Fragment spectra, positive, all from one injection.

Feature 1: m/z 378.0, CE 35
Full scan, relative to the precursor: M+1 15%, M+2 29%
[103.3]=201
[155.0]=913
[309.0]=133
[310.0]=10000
Tentative composition C15H17Cl3N3O2+. The selected precursor is its M+2 isotope peak. Observed at 21.1 min.

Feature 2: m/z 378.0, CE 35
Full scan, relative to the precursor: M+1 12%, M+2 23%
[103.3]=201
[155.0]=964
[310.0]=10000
Tentative composition C15H17Cl3N3O2+. The selected precursor is its M+2 isotope peak. Observed at 21.3 min.

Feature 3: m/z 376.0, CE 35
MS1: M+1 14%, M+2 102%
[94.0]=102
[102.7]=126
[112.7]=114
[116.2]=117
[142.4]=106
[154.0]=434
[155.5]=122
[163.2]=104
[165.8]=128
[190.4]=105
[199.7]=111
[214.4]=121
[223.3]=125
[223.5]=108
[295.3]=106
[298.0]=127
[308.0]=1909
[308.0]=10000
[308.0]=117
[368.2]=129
[M+H]+ of C15H16Cl3N3O2: Prochloraz, CCCN(CCOc1c(Cl)cc(Cl)cc1Cl)C(=O)n1ccnc1. A better scan would help confirm this. Observed at 21.5 min.
Structure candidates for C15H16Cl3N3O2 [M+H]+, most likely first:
  Prochloraz, CCCN(CCOc1c(Cl)cc(Cl)cc1Cl)C(=O)n1ccnc1, p=91%
  not listed, p=9%

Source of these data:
Study organism: Lotus japonicus
Acquired on: LTQ-FT (Thermo Fisher Scientific)
Sample: tissue: leaf; ecotype: MG-20; organism: Lotus japonicus
Title: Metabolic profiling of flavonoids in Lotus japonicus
